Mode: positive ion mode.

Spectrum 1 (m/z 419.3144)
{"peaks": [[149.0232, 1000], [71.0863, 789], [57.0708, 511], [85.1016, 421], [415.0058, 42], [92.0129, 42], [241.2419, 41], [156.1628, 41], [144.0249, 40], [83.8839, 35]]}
Small ions: 149.0232 C8H5O3+, 85.1016 C6H13+. Often a marker: 149.0232 (phthalate); isomers are possible. It comes off at 3212 s.

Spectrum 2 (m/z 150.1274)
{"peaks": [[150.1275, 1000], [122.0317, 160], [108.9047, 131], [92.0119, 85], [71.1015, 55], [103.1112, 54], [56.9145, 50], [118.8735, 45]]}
Ion formula probably C10H16N+. It comes off at 3239 s.

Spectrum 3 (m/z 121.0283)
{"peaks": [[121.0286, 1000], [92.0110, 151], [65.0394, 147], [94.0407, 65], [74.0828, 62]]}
The ion is C7H5O2+. A better scan would help confirm this. It comes off at 3260 s.

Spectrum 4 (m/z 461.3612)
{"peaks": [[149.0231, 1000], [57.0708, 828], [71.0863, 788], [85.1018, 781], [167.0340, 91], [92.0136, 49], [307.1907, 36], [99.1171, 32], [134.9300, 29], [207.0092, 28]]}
Tentatively CC(C)CCCCCCCCOC(=O)c1ccccc1C(=O)OCCCCCCCC(C)C or a related isomer (C29H48O4, [M+H]+). Likely class: Benzene and substituted derivatives. Estimated probability 0.51. It comes off at 3286 s.
Peak formulas, by exact mass: 57.0708 = C4H9+; 71.0863 = C5H11+; 85.1018 = C6H13+; 149.0231 = C8H5O3+; 167.0340 = C8H7O4+
Possible structures for C29H48O4 [M+H]+ (probability): CC(C)CCCCCCCCOC(=O)c1ccccc1C(=O)OCCCCCCCC(C)C 0.16; 1-O-decyl 2-O-undecyl benzene-1,2-dicarboxylate, CCCCCCCCCCCOC(=O)c1ccccc1C(=O)OCCCCCCCCCC 0.08; CC(C)CCCCCCCCCCOC(=O)c1ccccc1C(=O)OCCCCCC(C)C 0.05; 1-O-decyl 2-O-(9-methyldecyl) benzene-1,2-dicarboxylate, CCCCCCCCCCOC(=O)c1ccccc1C(=O)OCCCCCCCCC(C)C 0.04; 2-O-(8-methylnonyl) 1-O-undecyl benzene-1,2-dicarboxylate, CCCCCCCCCCCOC(=O)c1ccccc1C(=O)OCCCCCCCC(C)C 0.03; not listed 0.64

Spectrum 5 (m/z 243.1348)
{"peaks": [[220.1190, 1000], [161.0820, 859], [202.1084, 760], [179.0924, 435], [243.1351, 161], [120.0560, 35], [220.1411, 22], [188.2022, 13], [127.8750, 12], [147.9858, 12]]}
The ion is C12H15N6+. This ion alone may not settle the call. Estimated probability 0.98. It comes off at 3293 s.
Peak formulas, by exact mass: 161.0820 = C8H9N4+ (loss of C4H6N2); 202.1084 = C10H12N5+ (loss of C2H3N); 243.1351 = C12H15N6+ precursor

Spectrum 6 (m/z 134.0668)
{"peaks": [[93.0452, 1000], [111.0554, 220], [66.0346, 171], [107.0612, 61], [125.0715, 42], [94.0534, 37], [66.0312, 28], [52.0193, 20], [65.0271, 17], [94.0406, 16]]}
Not annotated. It comes off at 3296 s.

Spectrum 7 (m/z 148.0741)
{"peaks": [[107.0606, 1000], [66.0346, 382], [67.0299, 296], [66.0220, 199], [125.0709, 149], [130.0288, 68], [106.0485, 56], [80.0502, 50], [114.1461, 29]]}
Small ions: 107.0606 C6H7N2+. It comes off at 3298 s.

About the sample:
Instrument: Q Exactive
Method: iterative inclusion list acquisition
Material: sewage sludge
Dataset: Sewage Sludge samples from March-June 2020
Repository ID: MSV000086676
